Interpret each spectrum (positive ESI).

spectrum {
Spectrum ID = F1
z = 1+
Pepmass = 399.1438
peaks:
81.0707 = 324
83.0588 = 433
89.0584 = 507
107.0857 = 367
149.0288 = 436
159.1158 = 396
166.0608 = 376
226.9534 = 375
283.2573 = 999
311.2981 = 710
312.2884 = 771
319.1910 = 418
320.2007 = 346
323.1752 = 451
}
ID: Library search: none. No formula scored well. Low-mass fragments fit 159.1158 C12H15+, 107.0857 C8H11+. Observed at 340 s.

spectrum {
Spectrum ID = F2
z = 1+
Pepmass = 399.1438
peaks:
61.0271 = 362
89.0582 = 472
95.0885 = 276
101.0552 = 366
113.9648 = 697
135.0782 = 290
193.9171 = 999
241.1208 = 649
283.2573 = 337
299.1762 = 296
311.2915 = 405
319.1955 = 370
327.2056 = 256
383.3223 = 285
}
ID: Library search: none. No formula scored well. Observed at 350 s.

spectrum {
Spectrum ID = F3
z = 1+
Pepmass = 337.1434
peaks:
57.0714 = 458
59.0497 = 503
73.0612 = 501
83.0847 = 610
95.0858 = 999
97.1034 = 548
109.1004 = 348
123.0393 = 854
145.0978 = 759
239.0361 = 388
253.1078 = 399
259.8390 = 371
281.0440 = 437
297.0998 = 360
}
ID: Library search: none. No formula scored well. Low-mass fragments fit 109.1004 C8H13+, 95.0858 C7H11+, 83.0847 C6H11+, 59.0497 C3H7O+. Observed at 353 s.

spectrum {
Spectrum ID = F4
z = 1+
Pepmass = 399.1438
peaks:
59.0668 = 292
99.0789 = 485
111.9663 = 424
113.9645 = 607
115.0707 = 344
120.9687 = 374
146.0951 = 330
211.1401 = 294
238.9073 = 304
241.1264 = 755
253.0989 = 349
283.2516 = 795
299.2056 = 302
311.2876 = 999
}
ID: Best ion formula, uncertain: C22H23O7+. Some main peaks are unassigned, so the spectrum may be mixed. Observed at 354 s.

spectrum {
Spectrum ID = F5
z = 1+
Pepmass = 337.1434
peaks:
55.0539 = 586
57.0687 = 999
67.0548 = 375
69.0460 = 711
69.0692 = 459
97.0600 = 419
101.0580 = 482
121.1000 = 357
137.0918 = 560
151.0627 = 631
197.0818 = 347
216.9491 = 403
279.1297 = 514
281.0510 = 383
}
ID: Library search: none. No formula scored well. Low-mass fragments fit 121.1000 C9H13+, 69.0692 C5H9+, 67.0548 C5H7+, 55.0539 C4H7+. Observed at 356 s.

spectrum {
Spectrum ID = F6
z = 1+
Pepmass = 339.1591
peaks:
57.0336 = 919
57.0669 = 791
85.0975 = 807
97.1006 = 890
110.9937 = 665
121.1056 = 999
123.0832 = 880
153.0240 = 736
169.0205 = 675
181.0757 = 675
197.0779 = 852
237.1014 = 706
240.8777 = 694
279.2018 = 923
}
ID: Best ion formula, uncertain: C21H23O4+. This scan alone may not settle the call. Some main peaks are unassigned, so the spectrum may be mixed. Observed at 359 s.

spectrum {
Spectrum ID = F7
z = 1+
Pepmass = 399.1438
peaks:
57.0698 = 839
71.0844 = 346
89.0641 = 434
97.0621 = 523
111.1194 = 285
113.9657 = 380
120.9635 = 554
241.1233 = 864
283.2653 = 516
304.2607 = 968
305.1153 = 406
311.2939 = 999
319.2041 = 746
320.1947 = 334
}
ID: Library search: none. No formula scored well. Low-mass fragments fit 71.0844 C5H11+, 57.0698 C4H9+. Observed at 361 s.

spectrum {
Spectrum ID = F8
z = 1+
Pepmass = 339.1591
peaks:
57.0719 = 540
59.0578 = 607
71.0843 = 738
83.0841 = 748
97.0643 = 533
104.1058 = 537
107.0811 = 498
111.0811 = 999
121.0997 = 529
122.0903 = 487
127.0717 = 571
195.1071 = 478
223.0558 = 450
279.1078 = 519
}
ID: Best ion formula, uncertain: C21H23O4+. This scan alone may not settle the call. Some main peaks are unassigned, so the spectrum may be mixed. Observed at 362 s.

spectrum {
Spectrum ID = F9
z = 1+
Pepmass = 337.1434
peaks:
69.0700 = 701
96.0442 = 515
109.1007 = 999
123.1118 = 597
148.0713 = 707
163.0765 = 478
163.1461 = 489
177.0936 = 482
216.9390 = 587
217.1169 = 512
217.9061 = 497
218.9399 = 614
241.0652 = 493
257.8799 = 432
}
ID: Best ion formula, uncertain: C21H21O4+. Some main peaks are unassigned, so the spectrum may be mixed. Observed at 363 s.

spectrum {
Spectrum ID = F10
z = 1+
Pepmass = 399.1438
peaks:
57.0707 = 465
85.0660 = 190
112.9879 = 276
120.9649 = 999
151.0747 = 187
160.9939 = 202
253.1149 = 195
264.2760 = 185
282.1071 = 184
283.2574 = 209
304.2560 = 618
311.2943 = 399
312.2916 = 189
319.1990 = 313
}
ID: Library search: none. No formula scored well. Low-mass fragments fit 57.0707 C4H9+. Observed at 364 s.

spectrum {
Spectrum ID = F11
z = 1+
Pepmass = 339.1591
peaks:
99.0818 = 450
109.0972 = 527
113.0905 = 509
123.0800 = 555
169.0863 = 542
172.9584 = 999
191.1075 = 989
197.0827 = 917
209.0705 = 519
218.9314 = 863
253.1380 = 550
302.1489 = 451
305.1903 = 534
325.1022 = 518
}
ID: Best ion formula, uncertain: C21H23O4+. This scan alone may not settle the call. Some main peaks are unassigned, so the spectrum may be mixed. Observed at 366 s.

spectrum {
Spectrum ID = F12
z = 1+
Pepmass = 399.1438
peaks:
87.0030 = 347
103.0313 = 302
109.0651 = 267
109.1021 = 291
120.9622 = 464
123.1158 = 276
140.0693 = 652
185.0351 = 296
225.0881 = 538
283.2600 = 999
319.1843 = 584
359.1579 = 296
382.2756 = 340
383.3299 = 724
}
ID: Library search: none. No formula scored well. Low-mass fragments fit 123.1158 C9H15+, 109.0651 C7H9O+. Observed at 368 s.

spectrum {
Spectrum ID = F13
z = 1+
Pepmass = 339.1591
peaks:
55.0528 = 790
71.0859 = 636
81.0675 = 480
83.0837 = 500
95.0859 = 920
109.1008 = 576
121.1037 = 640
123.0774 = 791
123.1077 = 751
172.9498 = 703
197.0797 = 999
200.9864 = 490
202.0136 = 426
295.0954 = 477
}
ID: Best ion formula, uncertain: C21H23O4+. Some main peaks are unassigned, so the spectrum may be mixed. Observed at 369 s.

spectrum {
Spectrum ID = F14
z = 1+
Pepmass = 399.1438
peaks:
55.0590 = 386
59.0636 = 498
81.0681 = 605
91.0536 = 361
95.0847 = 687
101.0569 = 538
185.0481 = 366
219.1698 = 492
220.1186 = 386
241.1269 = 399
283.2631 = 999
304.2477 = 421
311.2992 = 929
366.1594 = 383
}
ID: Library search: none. No formula scored well. Low-mass fragments fit 95.0847 C7H11+, 91.0536 C7H7+. Possible markers: 91.0536 (benzyl or tropylium). Observed at 371 s.

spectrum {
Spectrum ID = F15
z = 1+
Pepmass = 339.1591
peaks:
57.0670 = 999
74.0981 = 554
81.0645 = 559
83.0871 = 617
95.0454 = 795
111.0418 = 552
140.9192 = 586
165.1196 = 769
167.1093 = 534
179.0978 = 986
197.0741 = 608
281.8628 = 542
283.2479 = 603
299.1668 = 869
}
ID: Best ion formula, uncertain: C21H23O4+. This scan alone may not settle the call. Some main peaks are unassigned, so the spectrum may be mixed. Observed at 373 s.

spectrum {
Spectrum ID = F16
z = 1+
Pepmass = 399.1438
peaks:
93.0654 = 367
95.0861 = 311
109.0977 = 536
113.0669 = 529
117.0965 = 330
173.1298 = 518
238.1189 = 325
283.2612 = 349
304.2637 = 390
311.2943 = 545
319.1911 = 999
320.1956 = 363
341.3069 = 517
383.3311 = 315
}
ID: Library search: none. No formula scored well. Low-mass fragments fit 95.0861 C7H11+. Observed at 375 s.

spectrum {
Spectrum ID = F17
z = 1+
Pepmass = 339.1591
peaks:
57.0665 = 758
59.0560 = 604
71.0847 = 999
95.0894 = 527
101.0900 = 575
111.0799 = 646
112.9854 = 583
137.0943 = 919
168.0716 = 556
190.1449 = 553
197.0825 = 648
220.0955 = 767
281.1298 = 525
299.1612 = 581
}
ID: Best ion formula, uncertain: C21H23O4+. This scan alone may not settle the call. Some main peaks are unassigned, so the spectrum may be mixed. Observed at 377 s.

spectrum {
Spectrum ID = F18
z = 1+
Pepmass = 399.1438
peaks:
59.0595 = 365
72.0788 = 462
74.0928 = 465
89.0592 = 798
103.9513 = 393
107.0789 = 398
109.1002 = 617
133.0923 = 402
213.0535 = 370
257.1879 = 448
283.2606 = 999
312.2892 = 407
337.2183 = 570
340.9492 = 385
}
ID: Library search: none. No formula scored well. Low-mass fragments fit 109.1002 C8H13+, 89.0592 C4H9O2+, 59.0595 C2H7N2+. Possible markers: 89.0592 (polyethylene glycol unit). Observed at 378 s.

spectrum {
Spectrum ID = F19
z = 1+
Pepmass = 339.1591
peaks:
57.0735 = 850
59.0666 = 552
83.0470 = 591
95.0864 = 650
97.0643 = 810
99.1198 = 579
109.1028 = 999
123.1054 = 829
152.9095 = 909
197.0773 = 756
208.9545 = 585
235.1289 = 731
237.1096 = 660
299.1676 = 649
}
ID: Best ion formula, uncertain: C21H23O4+. This scan alone may not settle the call. Some main peaks are unassigned, so the spectrum may be mixed. Observed at 380 s.

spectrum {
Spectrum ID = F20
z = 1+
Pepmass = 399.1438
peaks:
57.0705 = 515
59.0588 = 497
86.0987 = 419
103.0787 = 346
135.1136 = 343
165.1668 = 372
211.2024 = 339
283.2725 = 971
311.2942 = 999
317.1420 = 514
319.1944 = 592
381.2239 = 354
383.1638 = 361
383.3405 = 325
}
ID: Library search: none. No formula scored well. Low-mass fragments fit 57.0705 C4H9+. Observed at 382 s.

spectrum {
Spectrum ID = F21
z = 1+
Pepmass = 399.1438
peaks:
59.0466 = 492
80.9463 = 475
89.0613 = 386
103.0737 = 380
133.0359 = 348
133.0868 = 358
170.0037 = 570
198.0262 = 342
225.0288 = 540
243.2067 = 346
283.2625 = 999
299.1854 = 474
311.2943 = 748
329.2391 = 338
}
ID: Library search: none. No formula scored well. Observed at 386 s.

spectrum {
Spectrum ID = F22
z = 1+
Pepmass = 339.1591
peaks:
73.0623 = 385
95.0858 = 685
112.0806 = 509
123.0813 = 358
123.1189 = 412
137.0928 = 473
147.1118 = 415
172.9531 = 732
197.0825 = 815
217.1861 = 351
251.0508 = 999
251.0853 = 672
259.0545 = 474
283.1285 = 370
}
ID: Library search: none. No formula scored well. Low-mass fragments fit 147.1118 C6H15N2O2+, 95.0858 C7H11+. Observed at 387 s.

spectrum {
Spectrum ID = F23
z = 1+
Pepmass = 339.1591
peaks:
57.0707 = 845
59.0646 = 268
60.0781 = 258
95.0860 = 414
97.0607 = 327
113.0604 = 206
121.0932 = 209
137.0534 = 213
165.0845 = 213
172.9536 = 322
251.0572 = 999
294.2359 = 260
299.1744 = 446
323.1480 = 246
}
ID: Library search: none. No formula scored well. Low-mass fragments fit 113.0604 C6H9O2+, 95.0860 C7H11+. Observed at 391 s.

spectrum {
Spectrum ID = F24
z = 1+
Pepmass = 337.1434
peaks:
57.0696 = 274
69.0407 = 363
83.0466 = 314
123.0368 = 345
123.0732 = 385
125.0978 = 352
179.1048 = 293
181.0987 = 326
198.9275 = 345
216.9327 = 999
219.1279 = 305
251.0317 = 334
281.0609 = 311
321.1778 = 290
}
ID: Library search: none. No formula scored well. Low-mass fragments fit 57.0696 C4H9+. Observed at 392 s.

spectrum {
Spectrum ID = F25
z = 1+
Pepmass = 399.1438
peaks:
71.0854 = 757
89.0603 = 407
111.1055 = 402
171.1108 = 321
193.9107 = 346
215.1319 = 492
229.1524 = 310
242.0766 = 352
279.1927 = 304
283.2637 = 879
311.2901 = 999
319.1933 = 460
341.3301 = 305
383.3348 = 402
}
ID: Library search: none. No formula scored well. Low-mass fragments fit 89.0603 C4H9O2+, 71.0854 C5H11+. Possible markers: 89.0603 (polyethylene glycol unit). Observed at 393 s.

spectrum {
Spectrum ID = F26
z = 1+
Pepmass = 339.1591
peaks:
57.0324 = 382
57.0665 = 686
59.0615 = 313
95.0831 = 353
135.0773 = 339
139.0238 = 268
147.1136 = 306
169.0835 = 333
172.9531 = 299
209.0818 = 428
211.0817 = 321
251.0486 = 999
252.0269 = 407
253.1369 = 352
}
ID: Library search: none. No formula scored well. Low-mass fragments fit 57.0324 C3H5O+. Observed at 394 s.

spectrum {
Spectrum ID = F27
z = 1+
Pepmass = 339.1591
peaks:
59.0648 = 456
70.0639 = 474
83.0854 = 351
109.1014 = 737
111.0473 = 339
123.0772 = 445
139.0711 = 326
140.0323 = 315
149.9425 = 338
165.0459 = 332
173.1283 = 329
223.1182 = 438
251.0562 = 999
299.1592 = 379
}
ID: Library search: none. No formula scored well. Low-mass fragments fit 109.1014 C8H13+, 83.0854 C6H11+, 70.0639 C4H8N+. Possible markers: 70.0639 (proline immonium). Observed at 398 s.

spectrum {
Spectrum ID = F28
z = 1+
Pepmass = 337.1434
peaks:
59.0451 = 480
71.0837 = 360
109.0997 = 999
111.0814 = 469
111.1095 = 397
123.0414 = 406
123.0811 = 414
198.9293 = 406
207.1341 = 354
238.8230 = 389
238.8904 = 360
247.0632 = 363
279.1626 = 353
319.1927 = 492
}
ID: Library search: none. No formula scored well. Observed at 399 s.

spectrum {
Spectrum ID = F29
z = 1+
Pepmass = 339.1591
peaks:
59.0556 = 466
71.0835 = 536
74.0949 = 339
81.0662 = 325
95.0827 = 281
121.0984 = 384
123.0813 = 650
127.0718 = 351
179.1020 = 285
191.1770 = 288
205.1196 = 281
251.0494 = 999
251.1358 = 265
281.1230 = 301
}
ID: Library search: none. No formula scored well. Observed at 401 s.

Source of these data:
Organism or sample type: Homo sapiens
Instrument: 6520 Quadrupole Time-of-Flight LC/MS
Preparation in this study: Curcumin incubated with human liver microsomes in vitro; analysed by LC-QTOF MS on an Agilent 6520.
Study design: In vitro metabolism of curcumin by human liver microsomes, analysed by LC-MS to detect curcumin metabolites.
Setting: in vitro incubation
Material: human liver microsomes
Treatment: curcumin
Study: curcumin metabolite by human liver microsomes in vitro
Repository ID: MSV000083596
